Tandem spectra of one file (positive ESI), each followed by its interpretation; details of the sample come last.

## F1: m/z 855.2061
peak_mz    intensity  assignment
855.200    1000       C42H40NaO18+ precursor
504.103    104
474.200    76
447.128    113
446.123    131
445.121    159
421.789    70
416.026    73
374.121    80
373.147    95
373.101    104
372.109    232
371.107    168
360.024    113
359.036    168
357.069    80
356.071    141
355.068    321        C8H19O15+
344.999    83
301.102    89
300.063    168
299.060    101        C9H15O11+
295.893    83
287.008    150
286.008    141
272.112    83
267.995    70
247.971    80
227.035    89         C13H7O4+
225.044    287
223.056    104        C9H12NaO5+
215.167    95
209.006    76
167.049    119        C12H7O+
150.044    101
149.049    70
Identity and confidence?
Best ion formula, uncertain: C42H40NaO18+. A better scan would help confirm this. Observed at 13.4 min.

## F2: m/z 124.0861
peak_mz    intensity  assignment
124.086    1000       C6H10N3+ precursor
97.078     5
84.041     10
83.059     29         C4H7N2+ (C2H3N lost)
Annotation?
Best ion formula, uncertain: C6H10N3+. Observed at 13.4 min.

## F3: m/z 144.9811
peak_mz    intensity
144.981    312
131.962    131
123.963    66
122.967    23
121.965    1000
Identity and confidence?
Reads as inorganic or metal-containing ion. Observed at 13.5 min.

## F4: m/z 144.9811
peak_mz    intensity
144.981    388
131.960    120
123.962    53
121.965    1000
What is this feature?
Reads as inorganic or metal-containing ion. Observed at 13.9 min.

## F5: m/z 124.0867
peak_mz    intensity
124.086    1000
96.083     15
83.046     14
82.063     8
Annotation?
Composition C6H10N3+; not identified further. A better scan would help confirm this. Observed at 14.0 min.

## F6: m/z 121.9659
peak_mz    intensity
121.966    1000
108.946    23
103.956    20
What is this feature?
Reads as inorganic or metal-containing ion. A better scan would help confirm this. Observed at 14.0 min.

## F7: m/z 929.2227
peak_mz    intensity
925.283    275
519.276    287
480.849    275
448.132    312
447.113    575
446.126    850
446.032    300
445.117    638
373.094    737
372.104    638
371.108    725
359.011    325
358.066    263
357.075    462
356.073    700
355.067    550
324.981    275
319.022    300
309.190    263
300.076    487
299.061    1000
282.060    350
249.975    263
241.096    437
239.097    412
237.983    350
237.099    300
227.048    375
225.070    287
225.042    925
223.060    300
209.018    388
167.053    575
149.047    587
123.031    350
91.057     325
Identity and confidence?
Reads as siloxane background ion. A better scan would help confirm this. Observed at 14.1 min.

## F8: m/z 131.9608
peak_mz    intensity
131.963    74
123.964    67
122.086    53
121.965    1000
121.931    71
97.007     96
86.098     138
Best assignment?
Reads as inorganic or metal-containing ion. A better scan would help confirm this. Observed at 14.1 min.

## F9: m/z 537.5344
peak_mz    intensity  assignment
537.534    372        C34H69N2O2+ precursor
300.314    32
299.304    297        C18H39N2O+
284.286    30
283.280    172
282.279    1000       C18H36NO+
281.294    177        C18H37N2+
254.252    26
What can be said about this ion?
[M+H]+ of C34H68N2O2; a weak lead is N-[2-(hexadecanoylamino)ethyl]hexadecanamide, CCCCCCCCCCCCCCCC(=O)NCCNC(=O)CCCCCCCCCCCCCCC or something close to it. Observed at 14.2 min.
Structure candidates for C34H68N2O2 [M+H]+, most likely first: N-[2-(hexadecanoylamino)ethyl]hexadecanamide, CCCCCCCCCCCCCCCC(=O)NCCNC(=O)CCCCCCCCCCCCCCC: 0.68 | other: 0.32

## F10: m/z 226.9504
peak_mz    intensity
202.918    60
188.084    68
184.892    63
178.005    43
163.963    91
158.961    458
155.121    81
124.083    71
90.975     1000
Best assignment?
Probably not a sample metabolite as such: salt cluster ion, C3H3O6Na4+. Observed at 14.5 min.

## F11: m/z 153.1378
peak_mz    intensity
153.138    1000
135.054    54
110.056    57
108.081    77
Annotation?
Best ion formula, uncertain: C9H17N2+. Observed at 14.6 min.

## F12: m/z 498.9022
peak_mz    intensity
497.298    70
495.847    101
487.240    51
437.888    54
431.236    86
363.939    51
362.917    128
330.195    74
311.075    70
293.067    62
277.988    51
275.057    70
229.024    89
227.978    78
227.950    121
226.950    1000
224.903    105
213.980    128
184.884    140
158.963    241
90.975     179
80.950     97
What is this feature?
Reads as inorganic or metal-containing ion. A better scan would help confirm this. Observed at 14.6 min.

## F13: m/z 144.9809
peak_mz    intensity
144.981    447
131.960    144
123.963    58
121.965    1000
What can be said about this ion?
Reads as inorganic or metal-containing ion. Observed at 14.6 min.

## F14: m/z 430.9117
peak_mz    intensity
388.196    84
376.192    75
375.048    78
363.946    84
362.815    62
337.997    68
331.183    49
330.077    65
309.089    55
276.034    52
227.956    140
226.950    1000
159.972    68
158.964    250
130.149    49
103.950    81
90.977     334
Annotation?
Reads as inorganic or metal-containing ion. Observed at 14.6 min.

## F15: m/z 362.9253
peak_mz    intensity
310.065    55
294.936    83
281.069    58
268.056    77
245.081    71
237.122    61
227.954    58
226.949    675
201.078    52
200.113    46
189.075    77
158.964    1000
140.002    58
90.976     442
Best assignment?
Reads as inorganic or metal-containing ion. Observed at 14.6 min.

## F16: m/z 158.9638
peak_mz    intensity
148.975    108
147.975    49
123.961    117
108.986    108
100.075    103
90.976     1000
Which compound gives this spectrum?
Reads as inorganic or metal-containing ion. A better scan would help confirm this. Observed at 14.6 min.

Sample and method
Mass spectrometer: maXis 4G
Run type: blank
Study: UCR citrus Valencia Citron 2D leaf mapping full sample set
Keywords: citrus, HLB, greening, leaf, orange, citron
